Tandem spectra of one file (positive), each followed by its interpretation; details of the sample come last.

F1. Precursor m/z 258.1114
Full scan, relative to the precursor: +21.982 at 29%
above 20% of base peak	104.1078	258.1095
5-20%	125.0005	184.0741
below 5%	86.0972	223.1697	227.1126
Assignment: Fragments with one fitting formula: 104.1078 C5H14NO+. Often a marker: 104.1078 (choline); isomers are possible. Ranked ion formulas (unconfirmed): C8H21NO6P+ (55% of fragment height). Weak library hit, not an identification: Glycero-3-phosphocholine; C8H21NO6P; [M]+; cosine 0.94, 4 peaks. tR 2.8 min. Energy setting: 25.

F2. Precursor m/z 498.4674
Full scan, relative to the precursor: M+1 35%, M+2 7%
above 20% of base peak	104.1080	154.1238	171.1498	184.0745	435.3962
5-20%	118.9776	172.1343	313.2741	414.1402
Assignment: Fragments with one fitting formula: 154.1238 C9H16NO+, 104.1080 C5H14NO+. Often a marker: 104.1080 (choline); isomers are possible. No formula scored well. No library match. tR 2.8 min. Energy setting: 25.

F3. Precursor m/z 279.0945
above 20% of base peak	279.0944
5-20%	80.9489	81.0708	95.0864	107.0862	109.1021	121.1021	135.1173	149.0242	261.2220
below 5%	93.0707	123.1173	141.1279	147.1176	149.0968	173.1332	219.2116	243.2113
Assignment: Best ion formula, uncertain: C18H16OP+. This spectrum alone may not be enough to confirm it. The spectrum may be mixed. tR 2.9 min. Energy setting: 25.

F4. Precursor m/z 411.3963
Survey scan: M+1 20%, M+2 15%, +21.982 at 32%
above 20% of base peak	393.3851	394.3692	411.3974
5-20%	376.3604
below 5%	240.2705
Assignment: Best ion formula, uncertain: C25H51N2O2+. Another ion of the same compound would help confirm this. tR 2.9 min. Energy setting: 25.

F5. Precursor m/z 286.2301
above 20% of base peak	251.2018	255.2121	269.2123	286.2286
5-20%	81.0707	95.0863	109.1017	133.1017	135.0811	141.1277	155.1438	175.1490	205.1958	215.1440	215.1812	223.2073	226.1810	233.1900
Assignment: Fragments with one fitting formula: 109.1017 C8H13+, 95.0863 C7H11+, 81.0707 C6H9+. No formula scored well. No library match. The spectrum may be mixed. tR 3.0 min. Energy setting: 25.

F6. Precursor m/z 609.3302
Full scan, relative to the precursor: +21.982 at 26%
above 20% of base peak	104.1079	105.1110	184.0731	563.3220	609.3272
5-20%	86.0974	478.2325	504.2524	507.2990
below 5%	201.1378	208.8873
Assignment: Fragments with one fitting formula: 104.1079 C5H14NO+, 86.0974 C5H12N+. Often a marker: 104.1079 (choline); isomers are possible. No formula scored well. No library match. tR 3.0 min. Energy setting: 25.

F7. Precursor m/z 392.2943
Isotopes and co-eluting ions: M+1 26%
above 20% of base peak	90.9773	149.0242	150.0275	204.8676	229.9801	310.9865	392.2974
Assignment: The ion is C22H43KNO2+. Another ion of the same compound would help confirm this. tR 3.0 min. Energy setting: 25.

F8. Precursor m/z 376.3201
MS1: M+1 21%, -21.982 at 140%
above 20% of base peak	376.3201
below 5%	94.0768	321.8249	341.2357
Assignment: The ion is C22H43NNaO2+. Another ion of the same compound would help confirm this. tR 3.0 min. Energy setting: 25.

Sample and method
Sample origin: Mus musculus
Instrument: Thermo Q Exactive Plus Orbitrap
Material: liver
Time: 16 weeks
Method: positive mode, reversed phase C18
Genotype: wild type
Treatment: normal diet
Sample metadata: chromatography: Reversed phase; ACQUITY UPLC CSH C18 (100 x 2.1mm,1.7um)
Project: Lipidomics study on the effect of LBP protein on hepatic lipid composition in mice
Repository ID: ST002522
